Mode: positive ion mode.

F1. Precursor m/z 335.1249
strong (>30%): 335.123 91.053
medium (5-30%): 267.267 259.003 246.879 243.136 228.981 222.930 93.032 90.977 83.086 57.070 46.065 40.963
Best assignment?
Tentative composition C19H20NaO4+.

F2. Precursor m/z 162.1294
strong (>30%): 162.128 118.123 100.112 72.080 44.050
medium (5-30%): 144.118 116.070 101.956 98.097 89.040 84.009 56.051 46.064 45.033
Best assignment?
Losses from the precursor: H2O to 144.118. Low-mass fragments fit 100.112 C6H14N+, 72.080 C4H10N+, 44.050 C2H6N+.

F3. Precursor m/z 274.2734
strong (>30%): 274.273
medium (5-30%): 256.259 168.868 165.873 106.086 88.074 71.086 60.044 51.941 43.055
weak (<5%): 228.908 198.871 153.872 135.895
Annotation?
Ion formula C16H36NO2+; adduct and structure open.

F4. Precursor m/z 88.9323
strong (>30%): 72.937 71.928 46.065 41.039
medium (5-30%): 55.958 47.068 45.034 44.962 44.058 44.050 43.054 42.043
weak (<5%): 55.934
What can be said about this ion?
Likely iron adduct ion: FeHO2+.

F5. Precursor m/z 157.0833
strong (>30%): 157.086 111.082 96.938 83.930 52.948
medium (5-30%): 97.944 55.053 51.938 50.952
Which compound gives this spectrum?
Reads as inorganic or metal-containing ion.

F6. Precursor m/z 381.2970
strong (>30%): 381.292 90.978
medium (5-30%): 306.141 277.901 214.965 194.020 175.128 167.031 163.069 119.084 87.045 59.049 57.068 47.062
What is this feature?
Low-mass fragments fit 87.045 C4H7O2+, 59.049 C3H7O+.

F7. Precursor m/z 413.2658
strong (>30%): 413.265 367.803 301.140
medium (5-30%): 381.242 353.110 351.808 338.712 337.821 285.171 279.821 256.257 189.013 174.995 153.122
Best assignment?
[M+Na]+ of C24H38O4; a weak lead is Dioctyl Phthalate, CCCCCCCCOC(=O)c1ccccc1C(=O)OCCCCCCCC or something close to it.

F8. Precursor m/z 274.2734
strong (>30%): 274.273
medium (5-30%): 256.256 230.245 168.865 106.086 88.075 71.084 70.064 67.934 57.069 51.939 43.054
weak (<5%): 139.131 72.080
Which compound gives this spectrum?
Ion formula C16H36NO2+; adduct and structure open.

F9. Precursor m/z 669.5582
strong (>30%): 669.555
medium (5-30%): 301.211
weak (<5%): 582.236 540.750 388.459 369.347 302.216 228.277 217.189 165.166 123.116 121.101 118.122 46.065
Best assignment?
Probably CE 18:3, C45H74O2, as [M+Na]+.
Annotated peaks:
121.101: C9H13+
123.116: C9H15+
301.211: C18H30NaO2+
669.555: C45H74NaO2+ (precursor)

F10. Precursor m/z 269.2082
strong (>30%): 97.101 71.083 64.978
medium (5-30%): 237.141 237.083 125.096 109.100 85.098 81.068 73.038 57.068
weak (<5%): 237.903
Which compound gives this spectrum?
Low-mass fragments fit 109.100 C8H13+.

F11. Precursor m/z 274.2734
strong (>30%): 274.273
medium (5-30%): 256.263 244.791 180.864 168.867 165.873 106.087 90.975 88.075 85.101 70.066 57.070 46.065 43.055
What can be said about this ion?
[M+H]+ of C16H35NO2; a weak lead is Lauryldiethanolamine, CCCCCCCCCCCCN(CCO)CCO or something close to it. Class: Organonitrogen compounds.
Annotated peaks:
43.055: C3H7+
46.065: C2H8N+
57.070: C4H9+
70.066: C4H8N+
85.101: C6H13+
88.075: C4H10NO+
106.087: C4H12NO2+
256.263: C16H34NO+ (H2O lost)
274.273: C16H36NO2+ (precursor)
Chance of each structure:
Lauryldiethanolamine, CCCCCCCCCCCCN(CCO)CCO as [M+H]+: 58%
Palmitic acid, CCCCCCCCCCCCCCCC(=O)O as [M+NH4]+: 5%
none of these: 37%

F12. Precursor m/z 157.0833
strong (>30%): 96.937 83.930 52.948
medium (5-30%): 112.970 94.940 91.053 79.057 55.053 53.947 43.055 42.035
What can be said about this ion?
Reads as inorganic or metal-containing ion.

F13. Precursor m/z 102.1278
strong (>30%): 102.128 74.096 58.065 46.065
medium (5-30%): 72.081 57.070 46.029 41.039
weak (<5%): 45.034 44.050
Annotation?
Likely Triethylamine, CCN(CC)CC (C6H15N, [M+H]+).
Annotated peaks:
41.039: C3H5+ (C3H11N lost)
46.065: C2H8N+ (C4H8 lost)
57.070: C4H9+ (C2H7N lost)
58.065: C3H8N+ (C3H8 lost)
72.081: C4H10N+ (C2H6 lost)
74.096: C4H12N+ (C2H4 lost)
102.128: C6H16N+ (precursor)
Chance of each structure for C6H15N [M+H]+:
Triethylamine, CCN(CC)CC: 80%
none of these: 20%

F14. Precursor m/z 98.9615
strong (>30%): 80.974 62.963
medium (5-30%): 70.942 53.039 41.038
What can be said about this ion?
Reads as inorganic or metal-containing ion.

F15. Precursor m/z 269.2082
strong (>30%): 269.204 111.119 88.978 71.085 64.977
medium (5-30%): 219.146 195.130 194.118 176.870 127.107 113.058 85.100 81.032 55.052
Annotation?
Low-mass fragments fit 85.100 C6H13+, 71.085 C5H11+.

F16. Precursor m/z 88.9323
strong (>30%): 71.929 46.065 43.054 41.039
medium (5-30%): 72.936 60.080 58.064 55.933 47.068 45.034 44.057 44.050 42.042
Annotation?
Likely iron adduct ion: FeHO2+.

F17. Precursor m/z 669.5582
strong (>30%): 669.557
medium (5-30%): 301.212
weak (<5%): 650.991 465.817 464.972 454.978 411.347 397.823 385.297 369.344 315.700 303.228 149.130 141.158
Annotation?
Tentatively the lipid CE 18:3 (C45H74O2, [M+Na]+).

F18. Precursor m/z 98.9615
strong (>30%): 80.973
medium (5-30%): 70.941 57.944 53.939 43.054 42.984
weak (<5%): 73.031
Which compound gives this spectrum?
Reads as inorganic or metal-containing ion.

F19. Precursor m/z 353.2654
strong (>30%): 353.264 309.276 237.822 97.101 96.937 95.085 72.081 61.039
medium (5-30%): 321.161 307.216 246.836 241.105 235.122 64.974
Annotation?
Losses from the precursor: CO2 to 309.276. Low-mass fragments fit 97.101 C7H13+, 95.085 C7H11+, 72.081 C4H10N+.

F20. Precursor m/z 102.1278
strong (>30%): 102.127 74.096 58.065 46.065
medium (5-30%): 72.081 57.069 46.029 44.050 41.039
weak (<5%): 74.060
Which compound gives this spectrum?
Likely Triethylamine, CCN(CC)CC (C6H15N, [M+H]+). Class: Organonitrogen compounds.
Annotated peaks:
41.039: C3H5+ (C3H11N lost)
44.050: C2H6N+ (C4H10 lost)
46.065: C2H8N+ (C4H8 lost)
57.069: C4H9+ (C2H7N lost)
58.065: C3H8N+ (C3H8 lost)
72.081: C4H10N+ (C2H6 lost)
74.096: C4H12N+ (C2H4 lost)
102.127: C6H16N+ (precursor)
Chance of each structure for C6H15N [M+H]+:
Triethylamine, CCN(CC)CC: 80%
none of these: 20%

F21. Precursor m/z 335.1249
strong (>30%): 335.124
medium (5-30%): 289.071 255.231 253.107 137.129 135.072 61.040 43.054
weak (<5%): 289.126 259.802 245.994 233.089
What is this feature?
Low-mass fragments fit 43.054 C3H7+. Formula candidates: C16H19N2O6+ (score 0.09, explains 60%).

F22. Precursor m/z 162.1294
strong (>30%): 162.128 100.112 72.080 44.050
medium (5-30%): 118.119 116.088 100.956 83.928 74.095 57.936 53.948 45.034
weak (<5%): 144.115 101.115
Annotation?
Low-mass fragments fit 100.112 C6H14N+, 72.080 C4H10N+, 44.050 C2H6N+.

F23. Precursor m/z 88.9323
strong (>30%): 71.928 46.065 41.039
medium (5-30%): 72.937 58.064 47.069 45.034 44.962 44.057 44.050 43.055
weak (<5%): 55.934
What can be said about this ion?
Likely iron adduct ion: FeHO2+.

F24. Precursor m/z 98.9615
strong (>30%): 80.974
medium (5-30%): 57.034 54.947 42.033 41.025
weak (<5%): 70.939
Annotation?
Reads as inorganic or metal-containing ion.

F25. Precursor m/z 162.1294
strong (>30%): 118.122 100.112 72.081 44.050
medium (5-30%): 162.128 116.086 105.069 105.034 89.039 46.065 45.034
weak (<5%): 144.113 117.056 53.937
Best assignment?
Low-mass fragments fit 100.112 C6H14N+, 89.039 C7H5+, 72.081 C4H10N+, 46.065 C2H8N+, 44.050 C2H6N+.

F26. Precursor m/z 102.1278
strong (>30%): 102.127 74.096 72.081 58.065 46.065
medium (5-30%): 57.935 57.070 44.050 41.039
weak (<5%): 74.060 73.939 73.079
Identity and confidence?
Likely Triethylamine, CCN(CC)CC (C6H15N, [M+H]+). Class: Organonitrogen compounds.
Annotated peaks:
41.039: C3H5+ (C3H11N lost)
44.050: C2H6N+ (C4H10 lost)
46.065: C2H8N+ (C4H8 lost)
57.070: C4H9+ (C2H7N lost)
58.065: C3H8N+ (C3H8 lost)
72.081: C4H10N+ (C2H6 lost)
74.096: C4H12N+ (C2H4 lost)
102.127: C6H16N+ (precursor)
Chance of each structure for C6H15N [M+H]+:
Triethylamine, CCN(CC)CC: 80%
none of these: 20%

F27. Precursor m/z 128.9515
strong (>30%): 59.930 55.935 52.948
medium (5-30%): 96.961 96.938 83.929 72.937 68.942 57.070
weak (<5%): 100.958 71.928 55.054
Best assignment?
Reads as inorganic or metal-containing ion.

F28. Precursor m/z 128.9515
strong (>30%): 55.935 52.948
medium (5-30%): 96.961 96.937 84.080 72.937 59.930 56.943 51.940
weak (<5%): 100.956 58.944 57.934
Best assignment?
Reads as inorganic or metal-containing ion.

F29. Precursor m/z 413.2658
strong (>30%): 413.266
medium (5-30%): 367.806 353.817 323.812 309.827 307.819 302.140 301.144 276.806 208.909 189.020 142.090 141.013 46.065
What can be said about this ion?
Tentative composition C24H38NaO4+.

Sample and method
Sample origin: Homo sapiens
Mass spectrometer: 6545 Q-TOF LC/MS
Project: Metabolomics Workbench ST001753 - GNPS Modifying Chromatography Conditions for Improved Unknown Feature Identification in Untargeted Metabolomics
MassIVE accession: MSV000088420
